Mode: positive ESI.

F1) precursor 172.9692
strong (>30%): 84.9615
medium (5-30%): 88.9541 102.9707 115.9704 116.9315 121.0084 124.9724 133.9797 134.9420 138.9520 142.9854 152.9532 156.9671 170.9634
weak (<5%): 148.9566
Reads as inorganic or metal-containing ion. tR 0.1 min.

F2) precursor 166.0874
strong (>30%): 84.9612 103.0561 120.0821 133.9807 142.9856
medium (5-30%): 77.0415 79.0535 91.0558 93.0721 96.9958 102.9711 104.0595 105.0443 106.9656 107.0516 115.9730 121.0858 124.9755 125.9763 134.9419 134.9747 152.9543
Ion formula probably C9H12NO2+. This scan alone may not settle the call. Much of the strong signal is not assigned to this ion. tR 1.6 min.

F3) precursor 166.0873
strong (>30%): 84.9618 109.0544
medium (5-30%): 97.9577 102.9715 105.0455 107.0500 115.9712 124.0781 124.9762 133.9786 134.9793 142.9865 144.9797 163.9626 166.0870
Ion formula C9H12NO2+; adduct and structure open. Much of the strong signal is not assigned to this ion. tR 2.7 min.

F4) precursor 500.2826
strong (>30%): 227.1132 272.1373 [C10H18N5O4+] 500.2829 [precursor]
medium (5-30%): 70.0673 110.0708 [C5H8N3+] 112.0886 [C5H10N3+] 129.1049 136.0768 [C8H10NO+] 157.1109 183.1229 185.0954 [C11H11N3+•] 187.1091 [C8H15N2O3+] 200.1515 [C8H18N5O+] 201.1263 [C9H17N2O3+] 212.1045 [C9H14N3O3+] 213.0900 215.1414 [C10H19N2O3+] 229.1551 255.1102 [C10H15N4O4+] 273.1386 387.2012 [C15H27N6O6+ (C6H11NO lost)] 483.2589 [C21H35N6O7+ (NH3 lost)]
Likely formula C21H37N7O7 ([M+H]+, ion C21H38N7O7+). tR 3.1 min.

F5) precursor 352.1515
strong (>30%): 84.0823 [C5H10N+] 110.0731 [C5H8N3+] 120.0818 [C8H10N+] 129.1035 [C6H13N2O+] 136.0774 [C8H10NO+] 141.0665 [C6H9N2O2+] 159.0776 [C6H11N2O3+ (C10H11NO3 lost)] 166.0875 [C9H12NO2+ (C7H10N2O4 lost)]
medium (5-30%): 70.0670 84.0460 [C4H6NO+] 86.0990 88.0398 [C3H6NO2+] 102.0557 [C4H8NO2+] 105.0357 107.0505 [C7H7O+] 114.0551 [C5H8NO2+] 116.0720 [C5H10NO2+] 130.0875 [C6H12NO2+] 213.1235 [C10H17N2O3+ (C6H5NO3 lost)] 217.0931 235.1100 [C12H15N2O3+ (C4H7NO3 lost)] 246.0808
[M+H]+ of C16H21N3O6; a weak lead is Ala-Asp-Phe, CC(N)C(=O)NC(CC(=O)O)C(=O)NC(Cc1ccccc1)C(=O)O or something close to it. tR 3.2 min.
Candidates for C16H21N3O6 [M+H]+, with the chance of each: Asp-Ala-Phe, CC(NC(=O)C(N)CC(=O)O)C(=O)NC(Cc1ccccc1)C(=O)O 0.06; Ala-Asp-Phe, CC(N)C(=O)NC(CC(=O)O)C(=O)NC(Cc1ccccc1)C(=O)O 0.06; Glu-Gly-Phe, NC(CCC(=O)O)C(=O)NCC(=O)NC(Cc1ccccc1)C(=O)O 0.05; something else 0.83

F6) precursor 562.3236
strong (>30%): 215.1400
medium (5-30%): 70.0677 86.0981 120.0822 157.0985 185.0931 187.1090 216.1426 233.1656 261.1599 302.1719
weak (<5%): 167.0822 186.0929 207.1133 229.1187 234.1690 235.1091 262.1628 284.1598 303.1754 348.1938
Small ions: 120.0822 C8H10N+, 86.0981 C5H12N+. No confident formula. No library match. tR 3.9 min.

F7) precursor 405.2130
strong (>30%): 115.0510 [C4H7N2O2+] 120.0817 [C8H10N+] 132.0823 [C9H10N+] 159.0925 [C10H11N2+] 187.0871 [C11H11N2O+] 246.1244 [C13H16N3O2+ (C7H13NO3 lost)]
medium (5-30%): 86.0989 103.0555 [C8H7+] 130.0666 [C9H8N+] 136.0757 [C8H10NO+] 144.0820 [C10H10N+] 158.0863 169.0772 [C11H9N2+] 170.0622 [C11H8NO+] 183.0921 [C12H11N2+] 188.0903 201.1034 [C12H13N2O+] 243.1304 247.1283 274.1216 [C14H16N3O3+ (C6H13NO2 lost)] 301.1529 [C12H21N4O5+ (C8H8 lost)] 302.1606
[M+H]+ of C20H28N4O5; a weak lead is CCC(C)C(NC(=O)C(Cc1c[nH]c2ccccc12)NC(=O)C(N)CO)C(=O)O or something close to it. tR 3.9 min.
Candidates for C20H28N4O5 [M+H]+, with the chance of each: CCC(C)C(NC(=O)C(Cc1c[nH]c2ccccc12)NC(=O)C(N)CO)C(=O)O 0.18; CC(C)CC(NC(=O)C(Cc1c[nH]c2ccccc12)NC(=O)C(N)CO)C(=O)O 0.10; something else 0.72

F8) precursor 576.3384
strong (>30%): 229.1557 [C11H21N2O3+] 316.1877 [C14H26N3O5+]
medium (5-30%): 86.0980 [C5H12N+] 120.0819 [C8H10N+] 157.0987 [C7H13N2O2+] 185.0930 [C8H13N2O3+] 230.1589 233.1656 [C14H21N2O+] 261.1612 [C15H21N2O2+] 298.1772 [C14H24N3O4+] 317.1910 348.1924
weak (<5%): 70.0668 121.0852 183.1506 234.1678 235.1102 262.1637 445.2436 576.3404 [precursor]
[M+H]+ of C29H45N5O7; a weak lead is CCC(C)C(NC(=O)C(CO)NC(=O)C1CCCN1C(=O)C(CC(C)C)NC(=O)C(N)Cc1ccccc1)C(=O)O or something close to it. Likely class: Polypeptides. This scan alone may not settle the call. tR 4.1 min.

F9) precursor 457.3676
strong (>30%): 95.0867 [C7H11+] 107.0869 [C8H11+] 109.1022 [C8H13+] 111.0823 [C7H11O+] 119.0867 [C9H11+] 121.1023 [C9H13+] 133.1019 [C10H13+] 135.1184 [C10H15+] 145.1025 [C11H13+] 147.1174 [C11H15+] 149.1337 [C11H17+] 159.1176 [C12H15+] 161.1346 [C12H17+] 163.1496 [C12H19+] 173.1340 [C13H17+] 175.1490 [C13H19+] 177.1645 [C13H21+] 187.1495 [C14H19+] 189.1653 [C14H21+] 201.1649 [C15H21+] 203.1808 [C15H23+] 215.1800 [C16H23+]
Likely formula C30H48O3 ([M+H]+, ion C30H49O3+). tR 6.9 min.

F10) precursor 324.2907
strong (>30%): 81.0710 [C6H9+] 95.0871 [C7H11+] 109.1014 [C8H13+] 306.2808 [C20H36NO+ (H2O lost)]
medium (5-30%): 67.0561 83.0876 93.0712 [C7H9+] 105.0715 [C8H9+] 107.0861 [C8H11+] 119.0869 [C9H11+] 121.1029 [C9H13+] 123.1180 [C9H15+] 133.1018 [C10H13+ (C10H25NO2 lost)] 135.1199 143.0395 147.1153 149.1357 161.1332 [C12H17+ (C8H21NO2 lost)] 175.1492 [C13H19+ (C7H19NO2 lost)] 189.1652 307.2663 [C20H35O2+ (NH3 lost)] 324.2879
Likely formula C20H37NO2 ([M+H]+, ion C20H38NO2+). tR 7.5 min.

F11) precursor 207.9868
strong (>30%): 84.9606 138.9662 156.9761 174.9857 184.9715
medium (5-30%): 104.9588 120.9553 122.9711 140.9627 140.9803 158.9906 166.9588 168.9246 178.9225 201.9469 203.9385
Reads as inorganic or metal-containing ion. tR 12.5 min.

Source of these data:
Sample origin: Mus musculus
Acquired on: maXis
Preparation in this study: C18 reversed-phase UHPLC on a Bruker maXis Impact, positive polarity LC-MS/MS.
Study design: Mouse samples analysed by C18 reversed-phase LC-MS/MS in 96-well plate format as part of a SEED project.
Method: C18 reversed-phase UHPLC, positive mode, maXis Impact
Title: SEED - select analysis files
Tags: SEED
Repository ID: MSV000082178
